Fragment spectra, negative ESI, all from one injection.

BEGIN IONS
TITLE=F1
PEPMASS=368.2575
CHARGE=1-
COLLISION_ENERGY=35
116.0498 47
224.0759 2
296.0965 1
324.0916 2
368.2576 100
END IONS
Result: Ion formula probably C24H34NO2-. (p = 0.54). RT 3.9 min.
Fragment ions: 116.0498: C8H6N-; 368.2576: C24H34NO2- precursor

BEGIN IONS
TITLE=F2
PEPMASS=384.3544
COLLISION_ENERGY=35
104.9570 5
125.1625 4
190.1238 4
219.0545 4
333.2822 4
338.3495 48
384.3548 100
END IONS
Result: The ion is C24H47O3-. The selected precursor is its M+1 isotope peak. The spectrum may be mixed. RT 3.8 min.

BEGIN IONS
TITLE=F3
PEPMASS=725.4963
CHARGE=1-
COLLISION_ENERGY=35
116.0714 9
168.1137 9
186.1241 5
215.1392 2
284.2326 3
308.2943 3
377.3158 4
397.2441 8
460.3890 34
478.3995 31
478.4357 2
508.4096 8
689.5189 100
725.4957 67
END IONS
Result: Precursor loses HCl to 689.5189. RT 4.0 min.

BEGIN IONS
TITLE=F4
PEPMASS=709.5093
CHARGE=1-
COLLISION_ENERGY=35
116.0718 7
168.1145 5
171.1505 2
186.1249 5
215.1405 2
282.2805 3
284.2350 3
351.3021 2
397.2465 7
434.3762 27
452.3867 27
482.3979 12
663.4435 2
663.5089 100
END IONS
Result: Tentative formulas, best first: C38H69N4O8- (score 0.11, explains 95%). RT 3.9 min.

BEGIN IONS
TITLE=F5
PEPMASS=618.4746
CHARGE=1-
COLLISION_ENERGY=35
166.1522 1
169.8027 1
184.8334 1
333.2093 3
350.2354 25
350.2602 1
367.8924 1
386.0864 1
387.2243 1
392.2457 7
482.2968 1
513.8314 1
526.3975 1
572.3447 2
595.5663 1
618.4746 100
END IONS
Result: Ion formula probably C34H68NO6S-. Class: Fatty Acyls. This scan alone may not settle the call. (p = 0.76). RT 3.9 min.
Fragment ions: 333.2093: C17H33O4S-; 350.2354: C17H36NO4S-; 392.2457: C19H38NO5S-; 618.4746: C34H68NO6S- precursor

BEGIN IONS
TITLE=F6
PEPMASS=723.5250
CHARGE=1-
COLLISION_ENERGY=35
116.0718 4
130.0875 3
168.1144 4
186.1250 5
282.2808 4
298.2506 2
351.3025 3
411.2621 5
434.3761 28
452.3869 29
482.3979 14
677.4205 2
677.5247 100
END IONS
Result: Ion formula probably C39H71N4O8-. (p = 0.61). RT 4.1 min.
Fragment ions: 168.1144: C8H14N3O-; 186.1250: C8H16N3O2-; 411.2621: C20H35N4O5-; 434.3761: C26H48N3O2-; 677.5247: C38H69N4O6-

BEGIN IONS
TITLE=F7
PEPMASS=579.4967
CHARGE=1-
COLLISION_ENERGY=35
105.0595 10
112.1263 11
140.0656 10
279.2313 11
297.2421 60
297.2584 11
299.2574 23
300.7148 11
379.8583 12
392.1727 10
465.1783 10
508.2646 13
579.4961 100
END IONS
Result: Ion formula probably C36H67O5-. (p = 0.79). RT 4.0 min.
Fragment ions: 279.2313: C18H31O2-; 297.2421: C18H33O3-; 297.2584: C22H33-; 299.2574: C18H35O3-; 579.4961: C36H67O5- precursor
Ranked candidates for C36H68O5 [M-H]-: 13% 10-[(E)-17-carboxyheptadec-6-en-9-yl]oxyoctadecanoic acid, CCCCCC=CCC(CCCCCCCCC(=O)O)OC(CCCCCCCC)CCCCCCCCC(=O)O; 8% 12-[(Z,12R)-12-hydroxyoctadec-9-enoyl]oxyoctadecanoic acid, CCCCCCC(O)CC=CCCCCCCCC(=O)OC(CCCCCC)CCCCCCCCCCC(=O)O; 4% 18-[(12R)-12-hydroxyoctadec-9-enoyl]oxyoctadecanoic acid, CCCCCCC(O)CC=CCCCCCCCC(=O)OCCCCCCCCCCCCCCCCCC(=O)O; 3% 12-(12-hydroxyoctadecanoyloxy)octadec-9-enoic acid, CCCCCCC(O)CCCCCCCCCCC(=O)OC(CC=CCCCCCCCC(=O)O)CCCCCC; 72% something else

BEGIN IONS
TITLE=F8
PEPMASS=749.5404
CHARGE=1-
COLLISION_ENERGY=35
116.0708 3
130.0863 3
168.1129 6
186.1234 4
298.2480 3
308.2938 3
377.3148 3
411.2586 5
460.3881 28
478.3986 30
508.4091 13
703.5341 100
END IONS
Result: Ion formula probably C41H73N4O8-. (p = 0.55). RT 4.1 min.
Fragment ions: 168.1129: C8H14N3O-; 186.1234: C8H16N3O2-; 411.2586: C20H35N4O5-; 460.3881: C28H50N3O2-; 478.3986: C28H52N3O3-; 703.5341: C40H71N4O6-

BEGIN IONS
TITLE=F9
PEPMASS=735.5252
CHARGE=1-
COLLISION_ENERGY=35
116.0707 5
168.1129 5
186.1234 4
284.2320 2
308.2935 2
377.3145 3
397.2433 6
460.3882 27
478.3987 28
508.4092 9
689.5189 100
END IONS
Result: Precursor loses CH2O2 to 689.5189. Tentative formulas, best first: C40H71N4O8- (score 0.20, explains 100%). RT 3.9 min.

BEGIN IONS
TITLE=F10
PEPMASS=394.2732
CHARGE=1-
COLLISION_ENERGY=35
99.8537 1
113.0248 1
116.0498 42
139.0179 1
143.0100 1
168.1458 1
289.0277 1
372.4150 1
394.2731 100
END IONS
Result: Tentative formulas, best first: C19H41NO5P- (score 0.60, explains 71%); C21H36N3O4- (score 0.08, explains 71%). If right, neutral C19H42NO5P, [M-H]-. RT 4.0 min.

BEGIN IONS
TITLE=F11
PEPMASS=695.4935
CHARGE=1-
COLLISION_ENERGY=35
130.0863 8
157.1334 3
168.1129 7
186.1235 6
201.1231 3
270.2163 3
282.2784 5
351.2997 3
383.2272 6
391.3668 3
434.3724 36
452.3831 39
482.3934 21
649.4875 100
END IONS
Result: Ion formula probably C37H67N4O8-. (p = 0.62). RT 3.8 min.
Fragment ions: 130.0863: C6H12NO2-; 168.1129: C8H14N3O-; 186.1235: C8H16N3O2-; 282.2784: C18H36NO-; 383.2272: C18H31N4O5-; 434.3724: C26H48N3O2-; 452.3831: C26H50N3O3-; 482.3934: C27H52N3O4-; 649.4875: C36H65N4O6-

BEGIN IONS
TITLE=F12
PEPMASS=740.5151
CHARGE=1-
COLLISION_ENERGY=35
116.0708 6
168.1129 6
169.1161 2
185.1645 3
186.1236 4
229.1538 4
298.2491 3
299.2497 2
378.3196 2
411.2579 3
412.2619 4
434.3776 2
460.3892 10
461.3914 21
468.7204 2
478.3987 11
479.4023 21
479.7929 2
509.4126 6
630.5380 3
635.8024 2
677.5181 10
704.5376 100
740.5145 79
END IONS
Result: Precursor loses HCl to 704.5376. RT 4.1 min.

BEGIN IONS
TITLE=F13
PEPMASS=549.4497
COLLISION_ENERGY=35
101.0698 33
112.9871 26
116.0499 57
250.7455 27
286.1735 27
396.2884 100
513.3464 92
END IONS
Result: The ion is C34H61O5-. This scan alone may not settle the call. Much of the strong signal is not assigned to this ion. RT 3.9 min.

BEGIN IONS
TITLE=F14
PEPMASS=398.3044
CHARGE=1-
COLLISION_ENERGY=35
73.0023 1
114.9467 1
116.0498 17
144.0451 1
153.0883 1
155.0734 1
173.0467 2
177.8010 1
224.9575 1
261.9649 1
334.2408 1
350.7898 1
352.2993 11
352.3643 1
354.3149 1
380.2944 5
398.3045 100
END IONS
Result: Ion formula probably C26H40NO2-. (p = 0.65). RT 3.9 min.
Fragment ions: 116.0498: C8H6N-; 144.0451: C9H6NO-; 352.2993: C25H38N-; 354.3149: C25H40N-; 380.2944: C26H38NO-; 398.3045: C26H40NO2- precursor

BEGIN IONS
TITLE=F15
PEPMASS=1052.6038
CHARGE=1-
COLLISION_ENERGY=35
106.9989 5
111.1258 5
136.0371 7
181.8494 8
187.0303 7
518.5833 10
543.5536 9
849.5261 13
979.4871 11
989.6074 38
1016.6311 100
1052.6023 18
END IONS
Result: Precursor loses HCl to 1016.6311, C8H13NO5 to 849.5261. RT 4.0 min.

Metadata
Source: Homo sapiens
Instrument: Obitrap ID-X Tribrid
Clinical group: deceased body donor
Time: 834 days post-mortem
Decomposition stage: Skeletonised
Material: tibial bone
Method: HILIC, negative ESI, metabolomics
Dataset: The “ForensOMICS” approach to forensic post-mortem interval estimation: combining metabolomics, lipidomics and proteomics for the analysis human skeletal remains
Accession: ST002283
